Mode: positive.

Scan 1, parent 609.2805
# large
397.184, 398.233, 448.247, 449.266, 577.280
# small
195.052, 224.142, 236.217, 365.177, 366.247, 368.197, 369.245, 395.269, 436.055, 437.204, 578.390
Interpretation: Tentatively Reserpine, COC(=O)C1C2CC3c4[nH]c5cc(OC)ccc5c4CCN3CC2CC(OC(=O)c2cc(OC)c(OC)c(OC)c2)C1OC (C33H40N2O9, [M+H]+). A better scan would help confirm this. Observed at 15.7 min. Energy setting: 35.
Chance of each structure for C33H40N2O9 [M+H]+: Reserpine, COC(=O)C1C2CC3c4[nH]c5cc(OC)ccc5c4CCN3CC2CC(OC(=O)c2cc(OC)c(OC)c(OC)c2)C1OC (0.56) | Methoserpidine, COC(=O)C1C2CC3c4[nH]c5ccc(OC)cc5c4CCN3CC2CC(OC(=O)c2cc(OC)c(OC)c(OC)c2)C1OC (0.06) | other (0.38)
Assigned peaks: 448.247 = C28H34NO4+ (loss of C5H7NO5) | 398.233 = C24H32NO4+ | 397.184 = C20H29O8+ | 395.269 = C25H35N2O2+ | 365.177 = C23H25O4+

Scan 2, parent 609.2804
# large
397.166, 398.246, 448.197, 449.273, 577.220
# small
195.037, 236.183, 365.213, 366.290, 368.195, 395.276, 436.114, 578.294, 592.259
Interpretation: Tentatively Reserpine, COC(=O)C1C2CC3c4[nH]c5cc(OC)ccc5c4CCN3CC2CC(OC(=O)c2cc(OC)c(OC)c(OC)c2)C1OC (C33H40N2O9, [M+H]+). Observed at 15.7 min. Energy setting: 35.
Chance of each structure for C33H40N2O9 [M+H]+: Reserpine, COC(=O)C1C2CC3c4[nH]c5cc(OC)ccc5c4CCN3CC2CC(OC(=O)c2cc(OC)c(OC)c(OC)c2)C1OC (0.57) | other (0.43)
Assigned peaks: 448.197 = C23H30NO8+ (loss of C10H11NO) | 398.246 = C28H32NO+ | 397.166 = C23H25O6+ | 365.213 = C24H29O3+

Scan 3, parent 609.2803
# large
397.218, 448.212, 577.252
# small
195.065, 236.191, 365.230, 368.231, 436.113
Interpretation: Best ion formula, uncertain: C33H41N2O9+. A better scan would help confirm this. Observed at 15.4 min. Energy setting: 35.
Assigned peaks: 577.252 = C32H37N2O8+ (loss of CH4O) | 448.212 = C27H30NO5+ (loss of C6H11NO4) | 195.065 = C10H11O4+

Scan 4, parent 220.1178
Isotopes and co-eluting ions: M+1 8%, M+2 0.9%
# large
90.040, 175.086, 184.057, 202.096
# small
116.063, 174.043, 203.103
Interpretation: Best ion formula, uncertain: C9H18NO5+. A better scan would help confirm this. Much of the strong signal is not assigned to this ion. Observed at 15.5 min. Energy setting: 35.

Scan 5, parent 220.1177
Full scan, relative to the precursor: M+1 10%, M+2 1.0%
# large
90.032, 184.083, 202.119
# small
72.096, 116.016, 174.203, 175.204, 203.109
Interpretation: Best ion formula, uncertain: C9H18NO5+. A better scan would help confirm this. Much of the strong signal is not assigned to this ion. Observed at 15.4 min. Energy setting: 35.

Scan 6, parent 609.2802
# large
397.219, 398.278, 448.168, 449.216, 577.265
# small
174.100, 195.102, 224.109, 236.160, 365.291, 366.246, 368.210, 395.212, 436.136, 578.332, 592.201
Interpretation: Best ion formula, uncertain: C33H41N2O9+. Observed at 15.5 min. Energy setting: 35.

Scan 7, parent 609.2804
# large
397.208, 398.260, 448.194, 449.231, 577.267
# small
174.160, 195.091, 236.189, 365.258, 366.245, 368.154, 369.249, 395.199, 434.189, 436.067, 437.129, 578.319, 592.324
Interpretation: Tentatively Reserpine, COC(=O)C1C2CC3c4[nH]c5cc(OC)ccc5c4CCN3CC2CC(OC(=O)c2cc(OC)c(OC)c(OC)c2)C1OC (C33H40N2O9, [M+H]+). Observed at 15.6 min. Energy setting: 35.
Chance of each structure for C33H40N2O9 [M+H]+: Reserpine, COC(=O)C1C2CC3c4[nH]c5cc(OC)ccc5c4CCN3CC2CC(OC(=O)c2cc(OC)c(OC)c(OC)c2)C1OC (0.56) | Methoserpidine, COC(=O)C1C2CC3c4[nH]c5ccc(OC)cc5c4CCN3CC2CC(OC(=O)c2cc(OC)c(OC)c(OC)c2)C1OC (0.15) | other (0.29)
Assigned peaks: 366.245 = C24H32NO2+ | 365.258 = C24H33N2O+ | 195.091 = C13H11N2+

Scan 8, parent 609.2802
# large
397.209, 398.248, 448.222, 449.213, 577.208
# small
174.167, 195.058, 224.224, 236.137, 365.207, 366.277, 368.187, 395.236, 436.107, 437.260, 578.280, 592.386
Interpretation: Tentatively Reserpine, COC(=O)C1C2CC3c4[nH]c5cc(OC)ccc5c4CCN3CC2CC(OC(=O)c2cc(OC)c(OC)c(OC)c2)C1OC (C33H40N2O9, [M+H]+). Class: Corynanthean-type alkaloids. Observed at 15.5 min. Energy setting: 35.
Chance of each structure for C33H40N2O9 [M+H]+: Reserpine, COC(=O)C1C2CC3c4[nH]c5cc(OC)ccc5c4CCN3CC2CC(OC(=O)c2cc(OC)c(OC)c(OC)c2)C1OC (0.56) | Methoserpidine, COC(=O)C1C2CC3c4[nH]c5ccc(OC)cc5c4CCN3CC2CC(OC(=O)c2cc(OC)c(OC)c(OC)c2)C1OC (0.07) | other (0.37)
Assigned peaks: 398.248 = C28H32NO+ | 368.187 = C22H26NO4+ | 366.277 = C25H36NO+ | 365.207 = C19H29N2O5+

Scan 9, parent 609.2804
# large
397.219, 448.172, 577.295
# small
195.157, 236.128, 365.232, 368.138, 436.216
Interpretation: Best ion formula, uncertain: C33H41N2O9+. A better scan would help confirm this. Observed at 15.5 min. Energy setting: 35.

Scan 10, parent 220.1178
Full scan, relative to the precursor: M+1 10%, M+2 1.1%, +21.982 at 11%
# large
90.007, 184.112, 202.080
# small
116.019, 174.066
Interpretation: Best ion formula, uncertain: C9H18NO5+. A better scan would help confirm this. Much of the strong signal is not assigned to this ion. Observed at 15.5 min. Energy setting: 35.

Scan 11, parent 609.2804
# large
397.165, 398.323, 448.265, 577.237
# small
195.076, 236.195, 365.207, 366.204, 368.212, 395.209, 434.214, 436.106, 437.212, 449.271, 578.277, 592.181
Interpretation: Tentatively Reserpine, COC(=O)C1C2CC3c4[nH]c5cc(OC)ccc5c4CCN3CC2CC(OC(=O)c2cc(OC)c(OC)c(OC)c2)C1OC (C33H40N2O9, [M+H]+). A better scan would help confirm this. Observed at 15.5 min. Energy setting: 35.
Chance of each structure for C33H40N2O9 [M+H]+: Reserpine, COC(=O)C1C2CC3c4[nH]c5cc(OC)ccc5c4CCN3CC2CC(OC(=O)c2cc(OC)c(OC)c(OC)c2)C1OC (0.50) | Methoserpidine, COC(=O)C1C2CC3c4[nH]c5ccc(OC)cc5c4CCN3CC2CC(OC(=O)c2cc(OC)c(OC)c(OC)c2)C1OC (0.22) | other (0.28)
Assigned peaks: 436.106 = C23H18NO8+ (loss of C10H23NO) | 397.165 = C23H25O6+ | 365.207 = C19H29N2O5+ | 195.076 = C9H11N2O3+

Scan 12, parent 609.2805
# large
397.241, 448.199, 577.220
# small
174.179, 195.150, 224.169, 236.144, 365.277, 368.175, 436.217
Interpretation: Best ion formula, uncertain: C33H41N2O9+. A better scan would help confirm this. Observed at 15.4 min. Energy setting: 35.
Chance of each structure for C33H40N2O9 [M+H]+: Reserpine, COC(=O)C1C2CC3c4[nH]c5cc(OC)ccc5c4CCN3CC2CC(OC(=O)c2cc(OC)c(OC)c(OC)c2)C1OC (0.07) | Methoserpidine, COC(=O)C1C2CC3c4[nH]c5ccc(OC)cc5c4CCN3CC2CC(OC(=O)c2cc(OC)c(OC)c(OC)c2)C1OC (0.03) | other (0.90)
Assigned peaks: 236.144 = C17H18N+ | 195.150 = C11H19N2O+

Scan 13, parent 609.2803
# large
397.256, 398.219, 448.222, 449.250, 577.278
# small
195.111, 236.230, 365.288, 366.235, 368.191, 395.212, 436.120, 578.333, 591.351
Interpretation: Best ion formula, uncertain: C33H41N2O9+. A better scan would help confirm this. Observed at 15.6 min. Energy setting: 35.

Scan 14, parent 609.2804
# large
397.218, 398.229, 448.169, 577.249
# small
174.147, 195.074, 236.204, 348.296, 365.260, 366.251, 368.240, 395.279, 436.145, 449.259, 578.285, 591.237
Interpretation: Best ion formula, uncertain: C33H41N2O9+. Observed at 15.6 min. Energy setting: 35.
Assigned peaks: 577.249 = C32H37N2O8+ (loss of CH4O) | 449.259 = C31H33N2O+ (loss of C2H8O8) | 365.260 = C24H33N2O+

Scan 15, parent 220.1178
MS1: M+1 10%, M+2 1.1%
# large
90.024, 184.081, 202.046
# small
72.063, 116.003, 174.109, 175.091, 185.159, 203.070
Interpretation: Best ion formula, uncertain: C9H18NO5+. A better scan would help confirm this. Much of the strong signal is not assigned to this ion. Observed at 15.4 min. Energy setting: 35.

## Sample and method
Source given for the study: Cucurbita maxima
Instrument: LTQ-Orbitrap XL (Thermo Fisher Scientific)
Sample metadata: organism: Cucurbita maxima; tissue: fruit; isolate: KDRI2022_SE67_CM0001; treatment: boiled
Dataset: LC-MS analysis of boiled squash
